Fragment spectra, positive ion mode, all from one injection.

{"Id": "F1", "PrecursorMz": 376.2584, "data": {"376.258": [100, "C21H34N3O3+ (precursor)"], "292.201": [18, "C16H26N3O2+"], "209.128": [16, "C11H17N2O2+"], "302.186": [15, "C17H24N3O2+"], "275.175": [8, "C16H23N2O2+"], "218.128": [8, "C12H16N3O+"], "125.070": [3, "C6H9N2O+"], "210.131": 2, "191.117": [2, "C11H15N2O+"], "343.224": 1}}
Assignment: [M+H]+ of C21H33N3O3; best candidate, uncertain: CC(C)(C)C(=O)Nc1cc(NC(=O)C(C)(C)C)cc(NC(=O)C(C)(C)C)c1. Likely class: Benzene and substituted derivatives. tR 567 s.
Candidates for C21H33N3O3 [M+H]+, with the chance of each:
  CC(C)(C)C(=O)Nc1cc(NC(=O)C(C)(C)C)cc(NC(=O)C(C)(C)C)c1: 0.69
  not listed: 0.31

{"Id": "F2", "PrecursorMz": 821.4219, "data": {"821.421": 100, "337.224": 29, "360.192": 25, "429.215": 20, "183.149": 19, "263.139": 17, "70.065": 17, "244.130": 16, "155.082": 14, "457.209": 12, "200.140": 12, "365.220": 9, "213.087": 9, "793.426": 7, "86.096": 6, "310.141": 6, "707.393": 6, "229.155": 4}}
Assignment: Neutral losses: CO to 793.426. By mass alone: 86.096 C5H12N+, 70.065 C4H8N+. Formula: undetermined. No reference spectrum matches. tR 447 s.

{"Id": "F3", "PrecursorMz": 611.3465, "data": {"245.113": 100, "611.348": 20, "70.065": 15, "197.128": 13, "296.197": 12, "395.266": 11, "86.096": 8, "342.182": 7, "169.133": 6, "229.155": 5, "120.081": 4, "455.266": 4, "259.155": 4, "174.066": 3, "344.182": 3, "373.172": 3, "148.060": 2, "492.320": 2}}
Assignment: By mass alone: 86.096 C5H12N+, 70.065 C4H8N+. Formula: undetermined. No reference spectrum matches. tR 413 s.

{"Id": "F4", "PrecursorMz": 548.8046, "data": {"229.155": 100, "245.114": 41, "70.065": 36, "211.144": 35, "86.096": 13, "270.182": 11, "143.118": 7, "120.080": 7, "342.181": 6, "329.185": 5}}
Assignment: By mass alone: 86.096 C5H12N+, 70.065 C4H8N+. Formula: undetermined. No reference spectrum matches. tR 384 s.

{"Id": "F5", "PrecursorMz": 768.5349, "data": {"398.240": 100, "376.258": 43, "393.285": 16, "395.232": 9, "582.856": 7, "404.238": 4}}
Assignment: [2M+NH4]+ of C21H33N3O3; best candidate, uncertain: CC(C)(C)C(=O)Nc1cc(NC(=O)C(C)(C)C)cc(NC(=O)C(C)(C)C)c1. Another ion of the same compound would help confirm this. tR 574 s.

{"Id": "F6", "PrecursorMz": 513.2859, "data": {"344.182": [100, "C20H26NO4+"], "70.065": [50, "C4H8N+"], "227.103": 30, "199.108": [27, "C9H15N2O3+"], "118.086": [26, "C5H12NO2+"], "245.129": [22, "C14H17N2O2+"], "455.259": 21, "197.129": [19, "C10H17N2O2+"], "217.134": [17, "C13H17N2O+"], "342.182": 16, "169.134": [15, "C9H17N2O+"], "72.081": [14, "C4H10N+"], "229.119": 12, "513.288": [12, "C26H37N6O5+ (precursor)"], "441.250": [11, "C24H33N4O4+"], "120.081": [10, "C8H10N+"], "84.044": [10, "C4H6NO+"], "326.172": 10}}
Assignment: Best ion formula, uncertain: C26H37N6O5+. This spectrum alone may not be enough to confirm it. tR 383 s.
Candidates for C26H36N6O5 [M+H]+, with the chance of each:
  Angiotensin I/II (5-8), CCC(C)C(N)C(=O)NC(Cc1cnc[nH]1)C(=O)N1CCCC1C(=O)NC(Cc1ccccc1)C(=O)O: 0.29
  CC(C)CC(N)C(=O)NC(Cc1cnc[nH]1)C(=O)N1CCCC1C(=O)NC(Cc1ccccc1)C(=O)O (in silico): 0.03
  not listed: 0.68

{"Id": "F7", "PrecursorMz": 732.4393, "data": {"229.155": [100, "C11H21N2O3+"], "732.441": [86, "C35H58N9O8+ (precursor)"], "181.072": 65, "153.077": 31, "294.157": 31, "251.151": 21, "110.071": [20, "C5H8N3+"], "183.149": [17, "C10H19N2O+"], "70.065": [15, "C4H8N+"], "230.158": 11, "346.189": 7, "730.408": 6, "439.292": 5, "120.081": [4, "C8H10N+"], "155.082": 2}}
Assignment: Best ion formula, uncertain: C35H58N9O8+. tR 405 s.

{"Id": "F8", "PrecursorMz": 211.0857, "data": {"211.086": [100, "C13H11N2O+ (precursor)"], "169.076": [47, "C11H9N2+"], "193.076": [38, "C13H9N2+"], "167.061": [9, "C11H7N2+"], "86.096": 3, "154.073": 3, "115.054": [3, "C9H7+"], "140.050": 2}}
Assignment: Likely 1-acetyl beta carboline, CC(=O)c1nccc2c1[nH]c1ccccc12 (C13H10N2O, [M+H]+). tR 457 s.
Candidates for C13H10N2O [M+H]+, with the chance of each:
  1-acetyl beta carboline, CC(=O)c1nccc2c1[nH]c1ccccc12: 0.74
  1-(3H-benzo[e]benzimidazol-2-yl)ethanone, CC(=O)c1nc2c(ccc3ccccc32)[nH]1: 0.05
  not listed: 0.21

{"Id": "F9", "PrecursorMz": 867.5332, "data": {"473.277": 100, "867.535": [96, "C45H71N8O9+ (precursor)"], "296.197": [65, "C15H26N3O3+"], "197.128": [50, "C10H17N2O2+"], "376.224": 24, "169.133": [18, "C9H17N2O+"], "245.128": 10, "360.193": 8, "395.265": 8, "279.171": 7, "393.250": 7, "367.270": 6, "70.065": [6, "C4H8N+"], "342.182": 5, "126.055": [5, "C6H8NO2+"], "217.134": [5, "C13H17N2O+"], "195.112": [4, "C10H15N2O2+"], "492.320": 3}}
Assignment: Best ion formula, uncertain: C45H71N8O9+. tR 442 s.

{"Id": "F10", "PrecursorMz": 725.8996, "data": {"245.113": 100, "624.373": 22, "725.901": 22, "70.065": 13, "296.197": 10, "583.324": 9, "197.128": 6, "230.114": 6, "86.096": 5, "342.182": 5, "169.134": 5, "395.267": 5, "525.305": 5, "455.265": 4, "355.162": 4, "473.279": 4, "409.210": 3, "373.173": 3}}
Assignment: By mass alone: 86.096 C5H12N+, 70.065 C4H8N+. Formula: undetermined. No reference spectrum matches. tR 412 s.

{"Id": "F11", "PrecursorMz": 740.4332, "data": {"740.435": [100, "C38H58N7O8+ (precursor)"], "229.155": [54, "C11H21N2O3+"], "155.081": [25, "C7H11N2O2+"], "70.065": [24, "C4H8N+"], "371.208": 22, "183.149": [20, "C10H19N2O+"], "217.134": [19, "C13H17N2O+"], "245.129": [14, "C14H17N2O2+"], "399.204": 13, "473.277": 11, "252.134": [11, "C12H18N3O3+"], "211.144": [10, "C11H19N2O2+"], "376.224": 9, "337.224": 9, "268.165": [9, "C13H22N3O3+"], "484.293": 6, "120.081": [6, "C8H10N+"], "230.158": 5}}
Assignment: Best ion formula, uncertain: C38H58N7O8+. tR 402 s.

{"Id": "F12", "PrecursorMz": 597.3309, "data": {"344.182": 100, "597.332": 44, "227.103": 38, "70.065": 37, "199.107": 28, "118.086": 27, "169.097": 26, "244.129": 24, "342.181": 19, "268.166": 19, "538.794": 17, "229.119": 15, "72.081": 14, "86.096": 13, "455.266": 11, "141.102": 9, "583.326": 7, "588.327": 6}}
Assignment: By mass alone: 118.086 C5H12NO2+, 86.096 C5H12N+, 72.081 C4H10N+, 70.065 C4H8N+. Formula: undetermined. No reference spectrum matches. tR 396 s.

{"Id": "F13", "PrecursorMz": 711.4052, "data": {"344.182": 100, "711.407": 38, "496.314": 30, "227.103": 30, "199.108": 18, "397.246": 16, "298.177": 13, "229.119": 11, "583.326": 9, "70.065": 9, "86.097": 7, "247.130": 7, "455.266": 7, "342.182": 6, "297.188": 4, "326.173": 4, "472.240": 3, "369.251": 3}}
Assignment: By mass alone: 86.097 C5H12N+, 70.065 C4H8N+. Formula: undetermined. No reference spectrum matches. tR 440 s.

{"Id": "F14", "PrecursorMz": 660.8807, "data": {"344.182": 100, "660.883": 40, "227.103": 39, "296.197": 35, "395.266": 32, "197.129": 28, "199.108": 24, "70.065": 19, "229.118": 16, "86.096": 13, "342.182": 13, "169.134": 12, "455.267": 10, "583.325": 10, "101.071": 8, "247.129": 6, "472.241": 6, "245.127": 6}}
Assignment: By mass alone: 101.071 C4H9N2O+, 86.096 C5H12N+, 70.065 C4H8N+. Formula: undetermined. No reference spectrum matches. tR 442 s.

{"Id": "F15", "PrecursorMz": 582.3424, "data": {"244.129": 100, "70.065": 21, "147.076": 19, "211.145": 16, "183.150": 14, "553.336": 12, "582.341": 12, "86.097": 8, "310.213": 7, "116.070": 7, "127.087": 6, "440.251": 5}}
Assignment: By mass alone: 116.070 C5H10NO2+, 86.097 C5H12N+, 70.065 C4H8N+. Formula: undetermined. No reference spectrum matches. tR 432 s.

{"Id": "F16", "PrecursorMz": 244.1898, "data": {"100.076": [100, "C5H10NO+"], "102.055": [22, "C4H8NO2+"], "120.066": [12, "C4H10NO3+"]}}
Assignment: Likely formula C13H25NO3 ([M+H]+, ion C13H26NO3+). tR 453 s.
Candidates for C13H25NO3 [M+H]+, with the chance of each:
  Val-C8:0, CCCCCCCC(=O)NC(C(=O)O)C(C)C: 0.26
  5-(octanoylamino)pentanoic acid, CCCCCCCC(=O)NCCCCC(=O)O (in silico): 0.05
  not listed: 0.69

{"Id": "F17", "PrecursorMz": 526.3014, "data": {"526.303": [100, "C28H40N5O5+ (precursor)"], "171.092": [67, "C11H11N2+"], "227.155": [59, "C15H19N2+"], "215.139": [41, "C10H19N2O3+"], "70.065": [30, "C4H8N+"], "158.084": 26, "181.097": [24, "C9H13N2O2+"], "312.171": [23, "C18H22N3O2+"], "395.230": 19, "144.081": [18, "C10H10N+"], "268.146": [12, "C16H18N3O+"], "86.097": [10, "C5H12N+"], "284.177": [9, "C17H22N3O+"], "413.221": 7, "199.087": [7, "C12H11N2O+"], "130.065": [6, "C9H8N+"], "184.099": 4, "239.155": [4, "C16H19N2+"]}}
Assignment: Best ion formula, uncertain: C28H40N5O5+. tR 392 s.
Candidates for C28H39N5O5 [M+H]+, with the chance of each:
  CC(C)CC1NC(C(=O)NCC(=O)N2CCCC2C(=O)NC(C(=O)O)C(C)C)Cc2c[nH]c3cccc1c23 (in silico): 0.11
  not listed: 0.89

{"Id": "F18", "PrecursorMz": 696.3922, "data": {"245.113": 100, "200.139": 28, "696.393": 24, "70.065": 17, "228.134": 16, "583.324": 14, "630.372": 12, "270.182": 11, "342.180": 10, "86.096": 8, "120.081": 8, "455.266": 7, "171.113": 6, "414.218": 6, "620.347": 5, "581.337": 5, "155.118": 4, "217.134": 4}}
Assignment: By mass alone: 86.096 C5H12N+, 70.065 C4H8N+. Formula: undetermined. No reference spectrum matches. tR 451 s.

{"Id": "F19", "PrecursorMz": 643.3807, "data": {"183.150": [100, "C10H19N2O+"], "643.382": [81, "C33H51N6O7+ (precursor)"], "155.082": [64, "C7H11N2O2+"], "127.087": [47, "C6H11N2O+"], "70.065": [41, "C4H8N+"], "211.145": [38, "C11H19N2O2+"], "342.239": 35, "284.140": 19, "245.186": [14, "C12H25N2O3+"], "120.081": [14, "C8H10N+"], "86.096": [11, "C5H12N+"], "217.134": [9, "C13H17N2O+"], "302.152": 6, "229.155": [4, "C11H21N2O3+"], "399.205": 4, "223.144": 3, "256.145": 2, "195.150": 2}}
Assignment: [M+H]+ of C33H50N6O7; a weak lead is CCC(C)C(NC(=O)C1CCCN1C(=O)C(Cc1ccccc1)NC(=O)C1CCCN1C(=O)CN)C(=O)NC(CC(C)C)C(=O)O or something close to it. Likely class: Polypeptides. tR 407 s.
Candidates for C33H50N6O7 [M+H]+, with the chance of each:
  CCC(C)C(NC(=O)C(NC(=O)C1CCCN1C(=O)C(Cc1ccccc1)NC(=O)C1CCCN1C(=O)CN)C(C)CC)C(=O)O: 0.20
  CCC(C)C(NC(=O)C1CCCN1C(=O)C(Cc1ccccc1)NC(=O)C1CCCN1C(=O)CN)C(=O)NC(CC(C)C)C(=O)O: 0.08
  not listed: 0.72

{"Id": "F20", "PrecursorMz": 775.4331, "data": {"344.182": 100, "775.435": [50, "C40H60N6NaO8+ (precursor)"], "624.373": 47, "227.103": 38, "296.198": 19, "583.326": 18, "199.108": 15, "525.304": 11, "70.065": [11, "C4H8N+"], "230.114": 10, "229.119": 10, "455.266": 8, "395.266": 8, "342.183": 7, "409.209": 7, "247.129": 7, "86.096": [6, "C5H12N+"], "426.236": 6}}
Assignment: Best ion formula, uncertain: C40H60N6NaO8+. Another ion of the same compound would help confirm this. tR 437 s.

{"Id": "F21", "PrecursorMz": 742.4474, "data": {"742.449": [100, "C38H60N7O8+ (precursor)"], "183.149": [86, "C10H19N2O+"], "211.144": [84, "C11H19N2O2+"], "155.081": [53, "C7H11N2O2+"], "233.129": [42, "C13H17N2O2+"], "70.065": [39, "C4H8N+"], "127.087": [24, "C6H11N2O+"], "86.096": [23, "C5H12N+"], "284.140": [21, "C16H18N3O2+"], "231.170": [21, "C11H23N2O3+"], "376.187": 18, "229.156": [17, "C11H21N2O3+"], "217.134": [16, "C13H17N2O+"], "324.229": 16, "302.149": 13, "120.081": [13, "C8H10N+"], "632.310": 13, "399.205": 11}}
Assignment: [M+H]+ of C38H59N7O8; a weak lead is CCC(C)C(NC(=O)C1CCCN1C(=O)C(Cc1ccccc1)NC(=O)C1CCCN1C(=O)CN)C(=O)NC(CC(C)C)C(=O)NC(C(=O)O)C(C)C or something close to it. tR 422 s.
Candidates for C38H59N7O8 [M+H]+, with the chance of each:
  CCC(C)C(NC(=O)C(NC(=O)C1CCCN1C(=O)C(Cc1ccccc1)NC(=O)C1CCCN1C(=O)CN)C(C)CC)C(=O)NC(C(=O)O)C(C)C: 0.27
  CCC(C)C(NC(=O)C1CCCN1C(=O)C(Cc1ccccc1)NC(=O)C1CCCN1C(=O)CN)C(=O)NC(CC(C)C)C(=O)NC(C(=O)O)C(C)C: 0.10
  not listed: 0.63

{"Id": "F22", "PrecursorMz": 393.2847, "data": {"376.259": [100, "C21H34N3O3+"], "302.186": 19, "292.201": [10, "C16H26N3O2+"], "216.611": 6, "207.606": 3}}
Assignment: [M+NH4]+ of C21H33N3O3; best candidate, uncertain: CC(C)(C)C(=O)Nc1cc(NC(=O)C(C)(C)C)cc(NC(=O)C(C)(C)C)c1. tR 571 s.
Candidates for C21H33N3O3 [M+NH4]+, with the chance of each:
  CC(C)(C)C(=O)Nc1cc(NC(=O)C(C)(C)C)cc(NC(=O)C(C)(C)C)c1: 0.65
  not listed: 0.35

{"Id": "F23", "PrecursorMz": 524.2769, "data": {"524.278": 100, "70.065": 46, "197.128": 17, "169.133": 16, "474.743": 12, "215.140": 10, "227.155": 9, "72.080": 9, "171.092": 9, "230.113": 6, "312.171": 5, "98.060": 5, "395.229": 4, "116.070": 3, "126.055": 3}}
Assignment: By mass alone: 116.070 C5H10NO2+, 72.080 C4H10N+, 70.065 C4H8N+. Formula: undetermined. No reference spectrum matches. tR 382 s.

{"Id": "F24", "PrecursorMz": 387.1924, "data": {"175.014": 100, "331.129": [52, "C17H19N2O5+"], "387.190": [35, "C21H27N2O5+ (precursor)"], "83.049": [7, "C5H7O+"], "227.046": [6, "C12H7N2O3+"]}}
Assignment: Best ion formula, uncertain: C21H27N2O5+. This scan alone may not settle the call. tR 599 s.

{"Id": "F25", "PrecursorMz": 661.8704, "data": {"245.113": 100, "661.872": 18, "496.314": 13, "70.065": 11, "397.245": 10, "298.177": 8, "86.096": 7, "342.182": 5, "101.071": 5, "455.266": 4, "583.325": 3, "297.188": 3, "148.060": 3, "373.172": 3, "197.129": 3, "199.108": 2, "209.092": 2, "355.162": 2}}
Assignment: By mass alone: 86.096 C5H12N+, 70.065 C4H8N+. Formula: undetermined. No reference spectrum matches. tR 415 s.

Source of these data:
Sample origin: Burkholderia cenocepacia
Instrument: impact II
Extract: C18 solid-phase extraction
Treatment: vehicle (DMSO)
Medium: LB
Strain: K56-2
Time: 48 h
Project: Burkholderia trimethoprim SCFM2vsLB
Tags: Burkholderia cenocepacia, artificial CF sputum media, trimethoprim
